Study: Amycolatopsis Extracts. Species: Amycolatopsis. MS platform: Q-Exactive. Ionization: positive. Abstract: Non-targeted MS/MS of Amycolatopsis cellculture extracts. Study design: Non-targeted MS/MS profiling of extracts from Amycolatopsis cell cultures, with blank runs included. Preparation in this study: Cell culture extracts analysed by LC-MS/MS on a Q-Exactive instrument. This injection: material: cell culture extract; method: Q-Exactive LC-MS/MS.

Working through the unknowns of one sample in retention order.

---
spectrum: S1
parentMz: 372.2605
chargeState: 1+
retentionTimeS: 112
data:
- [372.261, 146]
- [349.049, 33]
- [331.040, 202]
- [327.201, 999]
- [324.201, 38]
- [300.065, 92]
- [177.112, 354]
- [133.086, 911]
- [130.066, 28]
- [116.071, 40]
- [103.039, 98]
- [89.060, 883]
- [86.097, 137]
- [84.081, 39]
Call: Likely formula C16H34O8 ([M+NH4]+, ion C16H38NO8+).
Candidates for C16H34O8 [M+NH4]+, with the chance of each: 0.30 CCOCCOCCOCCOCCOCCOCCOCCO | 0.05 CCC(O)COCCOCCOCCOCCOCCOCCO | 0.65 none of these
Peaks: 89.060 = C4H9O2+ | 103.039 = C4H7O3+ | 133.086 = C6H13O3+ | 177.112 = C8H17O4+ | 327.201 = C14H31O8+ | 372.261 = precursor

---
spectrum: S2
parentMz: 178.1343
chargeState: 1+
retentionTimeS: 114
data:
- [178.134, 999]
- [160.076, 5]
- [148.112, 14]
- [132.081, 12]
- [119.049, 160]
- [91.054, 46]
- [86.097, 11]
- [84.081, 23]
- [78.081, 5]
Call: Best ion formula, uncertain: C10H16N3+.

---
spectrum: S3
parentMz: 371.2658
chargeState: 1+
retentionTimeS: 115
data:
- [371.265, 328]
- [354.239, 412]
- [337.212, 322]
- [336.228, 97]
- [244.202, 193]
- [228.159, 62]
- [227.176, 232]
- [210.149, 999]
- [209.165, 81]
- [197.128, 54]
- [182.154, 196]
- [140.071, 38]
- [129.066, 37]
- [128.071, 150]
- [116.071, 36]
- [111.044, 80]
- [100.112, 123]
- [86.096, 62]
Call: [M+H]+ of C18H34N4O4, probably N'-[6-[(6-amino-6-oxohexanoyl)amino]hexyl]hexanediamide, NC(=O)CCCCC(=O)NCCCCCCNC(=O)CCCCC(N)=O.
Candidates for C18H34N4O4 [M+H]+, with the chance of each: 0.75 N'-[6-[(6-amino-6-oxohexanoyl)amino]hexyl]hexanediamide, NC(=O)CCCCC(=O)NCCCCCCNC(=O)CCCCC(N)=O | 0.25 none of these
Peaks: 86.096 = C5H12N+ | 100.112 = C6H14N+ | 111.044 = C6H7O2+ | 128.071 = C6H10NO2+ (*C(=O)CCCCC(N)=O) | 182.154 = C11H20NO+ | 197.128 = C10H17N2O2+ | 209.165 = C12H21N2O+ | 210.149 = C12H20NO2+ | 227.176 = C12H23N2O2+ (*CCCCCCNC(=O)CCCCC(N)=O) | 228.159 = C12H22NO3+ | 244.202 = C12H26N3O2+ (*NCCCCCCNC(=O)CCCCC(N)=O) | 336.228 = C18H30N3O3+ | 354.239 = C18H32N3O4+ | 371.265 = precursor

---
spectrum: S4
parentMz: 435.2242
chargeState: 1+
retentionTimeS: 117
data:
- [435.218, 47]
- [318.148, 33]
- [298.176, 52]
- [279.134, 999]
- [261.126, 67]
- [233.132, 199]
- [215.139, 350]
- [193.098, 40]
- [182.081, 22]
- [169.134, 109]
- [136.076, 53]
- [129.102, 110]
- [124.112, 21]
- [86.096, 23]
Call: Likely formula C21H30N4O6 ([M+H]+, ion C21H31N4O6+). This scan alone may not settle the call.
Peaks: 129.102 = C6H13N2O+ | 136.076 = C8H10NO+ | 169.134 = C9H17N2O+ | 215.139 = C10H19N2O3+ | 233.132 = C18H17+ | 261.126 = C19H17O+ | 279.134 = C14H19N2O4+ | 298.176 = C14H24N3O4+

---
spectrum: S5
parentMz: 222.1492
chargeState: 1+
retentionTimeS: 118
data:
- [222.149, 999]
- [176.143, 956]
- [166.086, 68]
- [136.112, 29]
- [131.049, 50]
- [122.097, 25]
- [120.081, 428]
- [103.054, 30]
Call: Ion formula C13H20NO2+; adduct and structure open. This scan alone may not settle the call.
Peaks: 120.081 = C8H10N+ | 166.086 = C9H12NO2+ | 176.143 = C12H18N+ | 222.149 = precursor

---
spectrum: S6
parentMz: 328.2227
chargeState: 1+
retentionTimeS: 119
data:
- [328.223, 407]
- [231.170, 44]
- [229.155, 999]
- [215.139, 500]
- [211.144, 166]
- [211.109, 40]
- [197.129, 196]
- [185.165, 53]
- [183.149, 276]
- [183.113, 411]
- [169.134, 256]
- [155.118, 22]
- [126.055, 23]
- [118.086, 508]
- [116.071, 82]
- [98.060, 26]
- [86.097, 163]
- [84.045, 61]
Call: [M+H]+ of C16H29N3O4; a weak lead is Ile-Pro-Val, CCC(C)C(N)C(=O)N1CCCC1C(=O)NC(C(=O)O)C(C)C or something close to it.
Candidates for C16H29N3O4 [M+H]+, with the chance of each: 0.29 CCC(C)C(NC(=O)C1CCCN1C(=O)C(N)C(C)C)C(=O)O | 0.26 Diprotin B, CC(C)CC(NC(=O)C1CCCN1C(=O)C(N)C(C)C)C(=O)O | 0.05 Ile-Pro-Val, CCC(C)C(N)C(=O)N1CCCC1C(=O)NC(C(=O)O)C(C)C | 0.40 none of these
Peaks: 84.045 = C4H6NO+ | 86.097 = C5H12N+ | 116.071 = C5H10NO2+ | 118.086 = C5H12NO2+ | 169.134 = C9H17N2O+ | 183.113 = C9H15N2O2+ | 183.149 = C10H19N2O+ | 185.165 = C10H21N2O+ | 197.129 = C10H17N2O2+ | 211.144 = C11H19N2O2+ | 215.139 = C10H19N2O3+ | 229.155 = C11H21N2O3+ | 231.170 = C11H23N2O3+ | 328.223 = precursor

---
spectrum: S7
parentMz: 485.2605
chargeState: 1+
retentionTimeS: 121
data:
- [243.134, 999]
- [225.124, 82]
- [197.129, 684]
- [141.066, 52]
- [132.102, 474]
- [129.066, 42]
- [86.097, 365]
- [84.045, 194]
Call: Best ion formula, uncertain: C22H37N4O8+.
Peaks: 84.045 = C4H6NO+ | 86.097 = C5H12N+ | 129.066 = C5H9N2O2+ | 132.102 = C6H14NO2+ | 141.066 = C6H9N2O2+ | 197.129 = C10H17N2O2+ | 225.124 = C11H17N2O3+ | 243.134 = C11H19N2O4+

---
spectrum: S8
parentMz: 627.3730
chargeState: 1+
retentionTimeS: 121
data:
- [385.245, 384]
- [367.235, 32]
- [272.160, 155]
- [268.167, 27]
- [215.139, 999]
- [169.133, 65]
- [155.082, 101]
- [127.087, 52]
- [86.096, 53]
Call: Best ion formula, uncertain: C29H51N6O9+.
Peaks: 86.096 = C5H12N+ | 127.087 = C6H11N2O+ | 155.082 = C7H11N2O2+ | 169.133 = C9H17N2O+ | 215.139 = C10H19N2O3+ | 272.160 = C12H22N3O4+

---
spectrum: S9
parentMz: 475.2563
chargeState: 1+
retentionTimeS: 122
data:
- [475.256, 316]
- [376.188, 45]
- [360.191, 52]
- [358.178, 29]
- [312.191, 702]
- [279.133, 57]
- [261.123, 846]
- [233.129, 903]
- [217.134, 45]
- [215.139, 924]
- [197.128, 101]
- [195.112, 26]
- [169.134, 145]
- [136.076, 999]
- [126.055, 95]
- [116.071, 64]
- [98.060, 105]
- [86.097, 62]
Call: Likely formula C24H34N4O6 ([M+H]+, ion C24H35N4O6+). This scan alone may not settle the call.
Candidates for C24H34N4O6 [M+H]+, with the chance of each: 0.16 CC(C)C(N)C(=O)N1CCCC1C(=O)NC(Cc1ccc(O)cc1)C(=O)N1CCCC1C(=O)O (in silico) | 0.84 none of these
Peaks: 86.097 = C5H12N+ | 98.060 = C5H8NO+ | 116.071 = C5H10NO2+ | 126.055 = C6H8NO2+ | 136.076 = C8H10NO+ | 169.134 = C9H17N2O+ | 197.128 = C10H17N2O2+ | 215.139 = C10H19N2O3+ | 217.134 = C13H17N2O+ | 233.129 = C13H17N2O2+ | 261.123 = C14H17N2O3+ | 279.133 = C14H19N2O4+ | 312.191 = C15H26N3O4+ | 360.191 = C19H26N3O4+ | 376.188 = C19H26N3O5+ | 475.256 = precursor

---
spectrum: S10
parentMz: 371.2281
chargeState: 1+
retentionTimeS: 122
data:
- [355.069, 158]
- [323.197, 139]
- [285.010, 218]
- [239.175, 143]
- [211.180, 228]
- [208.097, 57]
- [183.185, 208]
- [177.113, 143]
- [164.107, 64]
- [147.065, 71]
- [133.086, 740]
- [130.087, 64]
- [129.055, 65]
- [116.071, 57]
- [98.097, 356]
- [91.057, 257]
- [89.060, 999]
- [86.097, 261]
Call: Fragments with one fitting formula: 164.107 C10H14NO+, 130.087 C6H12NO2+, 129.055 C6H9O3+, 116.071 C5H10NO2+, 98.097 C6H12N+, 89.060 C4H9O2+, 86.097 C5H12N+.

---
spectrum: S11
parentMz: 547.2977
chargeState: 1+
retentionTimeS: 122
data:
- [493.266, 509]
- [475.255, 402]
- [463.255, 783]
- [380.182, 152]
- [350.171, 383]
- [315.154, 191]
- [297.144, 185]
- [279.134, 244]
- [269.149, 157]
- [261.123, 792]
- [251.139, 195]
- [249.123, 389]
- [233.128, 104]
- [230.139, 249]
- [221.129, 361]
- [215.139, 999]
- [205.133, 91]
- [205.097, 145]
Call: Likely formula C24H42N4O10 ([M+H]+, ion C24H43N4O10+).
Peaks: 205.097 = C11H13N2O2+ | 205.133 = C12H17N2O+ | 215.139 = C10H19N2O3+ | 221.129 = C12H17N2O2+ | 230.139 = C11H20NO4+ | 233.128 = C13H17N2O2+ | 249.123 = C13H17N2O3+ | 251.139 = C13H19N2O3+ | 261.123 = C14H17N2O3+ | 269.149 = C13H21N2O4+ | 279.134 = C14H19N2O4+ | 297.144 = C14H21N2O5+ | 315.154 = C14H23N2O6+ | 350.171 = C19H26O6+• | 380.182 = C20H28O7+• | 493.266 = C24H37N4O7+

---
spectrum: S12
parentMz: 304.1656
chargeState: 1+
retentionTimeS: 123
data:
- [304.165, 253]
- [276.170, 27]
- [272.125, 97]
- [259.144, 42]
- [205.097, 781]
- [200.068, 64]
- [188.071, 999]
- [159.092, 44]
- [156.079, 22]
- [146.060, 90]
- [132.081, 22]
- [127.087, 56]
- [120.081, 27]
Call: [M+H]+ of C16H21N3O3; a weak lead is Val-trp, CC(C)C(N)C(=O)NC(Cc1c[nH]c2ccccc12)C(=O)O or something close to it. Likely class: Carboxylic acids and derivatives.
Candidates for C16H21N3O3 [M+H]+, with the chance of each: 0.61 Val-trp, CC(C)C(N)C(=O)NC(Cc1c[nH]c2ccccc12)C(=O)O | 0.05 2-(2-aminopentanoylamino)-3-(1H-indol-3-yl)propanoic acid, CCCC(N)C(=O)NC(Cc1c[nH]c2ccccc12)C(=O)O | 0.03 NCCCCC(=O)NC(Cc1c[nH]c2ccccc12)C(=O)O (in silico) | 0.31 none of these
Peaks: 127.087 = C6H11N2O+ | 146.060 = C9H8NO+ | 159.092 = C10H11N2+ | 188.071 = C11H10NO2+ | 205.097 = C11H13N2O2+ | 259.144 = C15H19N2O2+ | 304.165 = precursor

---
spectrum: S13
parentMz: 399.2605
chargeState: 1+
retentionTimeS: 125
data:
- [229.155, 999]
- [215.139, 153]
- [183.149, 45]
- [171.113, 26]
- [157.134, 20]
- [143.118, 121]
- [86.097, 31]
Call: [M+H]+ of C19H34N4O5; a weak lead is CCC(C)C(NC(=O)C1CCCN1C(=O)C(NC(=O)C(C)N)C(C)C)C(=O)O or something close to it.
Candidates for C19H34N4O5 [M+H]+, with the chance of each: 0.17 CCC(C)C(NC(=O)C1CCCN1C(=O)C(NC(=O)C(C)N)C(C)C)C(=O)O | 0.83 none of these
Peaks: 143.118 = C7H15N2O+ | 183.149 = C10H19N2O+ | 215.139 = C10H19N2O3+ | 229.155 = C11H21N2O3+

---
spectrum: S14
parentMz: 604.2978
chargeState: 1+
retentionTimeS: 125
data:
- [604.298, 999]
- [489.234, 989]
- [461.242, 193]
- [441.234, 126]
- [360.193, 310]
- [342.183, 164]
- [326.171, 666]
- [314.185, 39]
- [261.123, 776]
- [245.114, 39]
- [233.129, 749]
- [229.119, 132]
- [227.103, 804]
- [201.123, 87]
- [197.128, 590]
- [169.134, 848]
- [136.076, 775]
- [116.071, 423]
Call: [M+H]+ of C29H41N5O9; probably beta-casochemotide-1, CC(C)C(NC(=O)C1CCCN1C(=O)C(N)Cc1ccc(O)cc1)C(=O)NC(CCC(=O)O)C(=O)N1CCCC1C(=O)O or a near isomer.
Candidates for C29H41N5O9 [M+H]+, with the chance of each: 0.79 beta-casochemotide-1, CC(C)C(NC(=O)C1CCCN1C(=O)C(N)Cc1ccc(O)cc1)C(=O)NC(CCC(=O)O)C(=O)N1CCCC1C(=O)O | 0.21 none of these
Peaks: 116.071 = C5H10NO2+ | 136.076 = C8H10NO+ | 169.134 = C9H17N2O+ | 197.128 = C10H17N2O2+ | 201.123 = C9H17N2O3+ | 227.103 = C10H15N2O4+ | 229.119 = C10H17N2O4+ | 233.129 = C13H17N2O2+ | 261.123 = C14H17N2O3+ | 326.171 = C15H24N3O5+ | 342.183 = C19H24N3O3+ | 360.193 = C19H26N3O4+ | 441.234 = C20H33N4O7+ | 489.234 = C24H33N4O7+ | 604.298 = precursor

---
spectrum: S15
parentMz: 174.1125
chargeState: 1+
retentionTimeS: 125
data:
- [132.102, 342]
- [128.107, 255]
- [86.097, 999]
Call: [M+H]+ of C8H15NO3; a weak lead is N-acetyl-l-leucine, CC(=O)NC(CC(C)C)C(=O)O or something close to it.
Candidates for C8H15NO3 [M+H]+, with the chance of each: 0.63 N-acetyl-l-leucine, CC(=O)NC(CC(C)C)C(=O)O | 0.06 N-Acetyl-allo-isoleucine, CCC(C)C(NC(C)=O)C(=O)O | 0.06 N-acetyl-d-norleucine, CCCCC(NC(C)=O)C(=O)O | 0.25 none of these
Peaks: 86.097 = C5H12N+ | 128.107 = C7H14NO+ | 132.102 = C6H14NO2+

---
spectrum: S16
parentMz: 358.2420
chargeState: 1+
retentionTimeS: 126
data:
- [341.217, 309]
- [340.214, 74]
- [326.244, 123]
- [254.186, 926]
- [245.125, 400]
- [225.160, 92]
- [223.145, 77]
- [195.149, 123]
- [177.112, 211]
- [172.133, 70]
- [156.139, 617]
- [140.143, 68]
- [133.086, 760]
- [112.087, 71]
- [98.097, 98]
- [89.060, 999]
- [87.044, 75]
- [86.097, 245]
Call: Best ion formula, uncertain: C15H36NO8+. This scan alone may not settle the call.
Peaks: 87.044 = C4H7O2+ | 89.060 = C4H9O2+ | 133.086 = C6H13O3+ | 156.139 = C9H18NO+ | 172.133 = C9H18NO2+ | 177.112 = C8H17O4+ | 341.217 = C15H33O8+

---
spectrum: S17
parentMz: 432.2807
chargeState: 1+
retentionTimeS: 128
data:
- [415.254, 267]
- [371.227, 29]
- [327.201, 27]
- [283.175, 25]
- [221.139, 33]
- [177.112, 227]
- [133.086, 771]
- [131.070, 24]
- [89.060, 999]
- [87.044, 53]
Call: [M+NH4]+ of C18H38O10, probably Nonaethylene glycol, OCCOCCOCCOCCOCCOCCOCCOCCOCCO. Likely class: Organooxygen compounds.
Candidates for C18H38O10 [M+NH4]+, with the chance of each: 0.88 Nonaethylene glycol, OCCOCCOCCOCCOCCOCCOCCOCCOCCO | 0.12 none of these
Peaks: 87.044 = C4H7O2+ | 89.060 = C4H9O2+ (*CCOCCO) | 133.086 = C6H13O3+ (*CCOCCOCCO) | 177.112 = C8H17O4+ (*CCOCCOCCOCCO) | 415.254 = C18H39O10+

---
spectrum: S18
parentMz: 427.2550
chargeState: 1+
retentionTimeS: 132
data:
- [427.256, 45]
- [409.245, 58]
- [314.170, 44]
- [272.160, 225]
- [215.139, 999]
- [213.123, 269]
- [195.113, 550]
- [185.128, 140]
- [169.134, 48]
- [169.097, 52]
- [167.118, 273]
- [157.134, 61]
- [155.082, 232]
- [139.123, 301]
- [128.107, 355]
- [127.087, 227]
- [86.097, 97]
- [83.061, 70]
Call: Likely formula C20H34N4O6 ([M+H]+, ion C20H35N4O6+).
Peaks: 83.061 = C4H7N2+ | 86.097 = C5H12N+ | 127.087 = C6H11N2O+ | 128.107 = C7H14NO+ | 139.123 = C8H15N2+ | 155.082 = C7H11N2O2+ | 157.134 = C8H17N2O+ | 167.118 = C9H15N2O+ | 169.097 = C8H13N2O2+ | 169.134 = C9H17N2O+ | 185.128 = C9H17N2O2+ | 195.113 = C10H15N2O2+ | 213.123 = C10H17N2O3+ | 215.139 = C10H19N2O3+ | 272.160 = C12H22N3O4+ | 314.170 = C14H24N3O5+ | 409.245 = C20H33N4O5+ | 427.256 = precursor

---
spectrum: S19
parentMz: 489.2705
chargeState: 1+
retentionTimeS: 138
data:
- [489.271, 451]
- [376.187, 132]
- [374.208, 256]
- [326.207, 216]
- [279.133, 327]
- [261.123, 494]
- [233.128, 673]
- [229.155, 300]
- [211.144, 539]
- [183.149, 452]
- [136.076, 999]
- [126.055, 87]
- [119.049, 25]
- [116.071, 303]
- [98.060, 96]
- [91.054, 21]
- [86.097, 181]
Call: [M+H]+ of C25H36N4O6; a weak lead is CC(C)CC(N)C(=O)N1CCCC1C(=O)NC(Cc1ccc(O)cc1)C(=O)N1CCCC1C(=O)O or something close to it.
Candidates for C25H36N4O6 [M+H]+, with the chance of each: 0.34 CC(C)CC(N)C(=O)N1CCCC1C(=O)NC(Cc1ccc(O)cc1)C(=O)N1CCCC1C(=O)O | 0.06 CCC(C)C(N)C(=O)N1CCCC1C(=O)NC(Cc1ccc(O)cc1)C(=O)N1CCCC1C(=O)O (in silico) | 0.60 none of these
Peaks: 86.097 = C5H12N+ | 98.060 = C5H8NO+ | 116.071 = C5H10NO2+ | 126.055 = C6H8NO2+ | 136.076 = C8H10NO+ | 183.149 = C10H19N2O+ | 211.144 = C11H19N2O2+ | 229.155 = C11H21N2O3+ | 233.128 = C13H17N2O2+ | 261.123 = C14H17N2O3+ | 279.133 = C14H19N2O4+ | 326.207 = C16H28N3O4+ | 374.208 = C20H28N3O4+ | 376.187 = C19H26N3O5+ | 489.271 = precursor

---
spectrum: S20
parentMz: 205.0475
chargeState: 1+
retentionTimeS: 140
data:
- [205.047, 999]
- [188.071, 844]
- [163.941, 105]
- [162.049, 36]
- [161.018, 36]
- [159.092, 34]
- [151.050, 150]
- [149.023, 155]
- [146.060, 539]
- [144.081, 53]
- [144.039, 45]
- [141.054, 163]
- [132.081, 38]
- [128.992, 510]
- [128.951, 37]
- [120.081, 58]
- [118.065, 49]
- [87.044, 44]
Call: Best ion formula, uncertain: C9H10NaO4+. This ion alone may not settle the call.

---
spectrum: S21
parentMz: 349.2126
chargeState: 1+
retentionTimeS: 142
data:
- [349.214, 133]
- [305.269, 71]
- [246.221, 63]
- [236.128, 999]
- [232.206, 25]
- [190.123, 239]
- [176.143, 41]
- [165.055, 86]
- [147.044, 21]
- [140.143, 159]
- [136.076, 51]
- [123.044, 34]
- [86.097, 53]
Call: Likely formula C19H28N2O4 ([M+H]+, ion C19H29N2O4+).
Peaks: 86.097 = C5H12N+ | 136.076 = C8H10NO+ | 140.143 = C9H18N+ | 165.055 = C9H9O3+ | 176.143 = C12H18N+ | 190.123 = C12H16NO+ | 236.128 = C13H18NO3+ | 246.221 = C17H28N+ | 349.214 = precursor

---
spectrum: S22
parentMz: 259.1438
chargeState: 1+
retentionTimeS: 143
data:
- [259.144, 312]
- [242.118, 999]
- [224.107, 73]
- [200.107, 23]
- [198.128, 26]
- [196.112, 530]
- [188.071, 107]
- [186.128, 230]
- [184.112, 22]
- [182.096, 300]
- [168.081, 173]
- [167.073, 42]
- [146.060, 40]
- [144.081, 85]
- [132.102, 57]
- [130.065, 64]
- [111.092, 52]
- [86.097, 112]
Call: Tentatively CCCC1NC(C(=O)O)Cc2c1[nH]c1ccccc21 (C15H18N2O2, [M+H]+).
Candidates for C15H18N2O2 [M+H]+, with the chance of each: 0.53 CCCC1NC(C(=O)O)Cc2c1[nH]c1ccccc21 | 0.06 CCC1(C)NC(C(=O)O)Cc2c1[nH]c1ccccc21 | 0.03 CC(C)C1NC(C(=O)O)Cc2c1[nH]c1ccccc21 | 0.38 none of these
Peaks: 86.097 = C5H12N+ | 111.092 = C6H11N2+ | 130.065 = C9H8N+ | 132.102 = C6H14NO2+ | 144.081 = C10H10N+ | 168.081 = C12H10N+ | 182.096 = C13H12N+ | 186.128 = C13H16N+ | 188.071 = C11H10NO2+ | 196.112 = C14H14N+ | 224.107 = C15H14NO+ | 242.118 = C15H16NO2+ | 259.144 = precursor

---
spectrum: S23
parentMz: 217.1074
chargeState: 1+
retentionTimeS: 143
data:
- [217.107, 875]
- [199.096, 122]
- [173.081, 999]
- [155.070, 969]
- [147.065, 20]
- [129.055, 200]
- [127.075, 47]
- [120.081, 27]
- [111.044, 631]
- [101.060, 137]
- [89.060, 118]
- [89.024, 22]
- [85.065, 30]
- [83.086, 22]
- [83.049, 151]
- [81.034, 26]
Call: [M+H]+ of C10H16O5; a weak lead is Lactone G (AA-DEG), O=C1CCCCC(=O)OCCOCCO1 or something close to it.
Candidates for C10H16O5 [M+H]+, with the chance of each: 0.39 Lactone G (AA-DEG), O=C1CCCCC(=O)OCCOCCO1 | 0.61 none of these
Peaks: 83.049 = C5H7O+ | 89.060 = C4H9O2+ | 101.060 = C5H9O2+ | 111.044 = C6H7O2+ | 127.075 = C7H11O2+ | 129.055 = C6H9O3+ | 155.070 = C8H11O3+ | 173.081 = C8H13O4+ | 199.096 = C10H15O4+ | 217.107 = precursor

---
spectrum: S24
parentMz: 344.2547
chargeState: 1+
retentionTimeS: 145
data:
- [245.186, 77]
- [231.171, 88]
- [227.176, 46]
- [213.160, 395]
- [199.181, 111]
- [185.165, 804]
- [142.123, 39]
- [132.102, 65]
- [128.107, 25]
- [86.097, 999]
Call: [M+H]+ of C17H33N3O4; a weak lead is Val-Leu-Ile, CCC(C)C(NC(=O)C(CC(C)C)NC(=O)C(N)C(C)C)C(=O)O or something close to it. Likely class: Polypeptides.
Peaks: 86.097 = C5H12N+ | 132.102 = C6H14NO2+ | 185.165 = C10H21N2O+ | 199.181 = C11H23N2O+ | 213.160 = C11H21N2O2+ | 227.176 = C12H23N2O2+ | 231.171 = C11H23N2O3+ | 245.186 = C12H25N2O3+

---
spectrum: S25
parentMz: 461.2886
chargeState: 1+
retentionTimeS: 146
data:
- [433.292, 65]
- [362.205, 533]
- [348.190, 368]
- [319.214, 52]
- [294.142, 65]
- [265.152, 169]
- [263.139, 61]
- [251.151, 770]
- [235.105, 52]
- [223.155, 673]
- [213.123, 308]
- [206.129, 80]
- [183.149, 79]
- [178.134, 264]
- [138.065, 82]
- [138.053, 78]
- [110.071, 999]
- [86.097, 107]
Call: Fragments with one fitting formula: 138.065 C6H8N3O+, 86.097 C5H12N+.
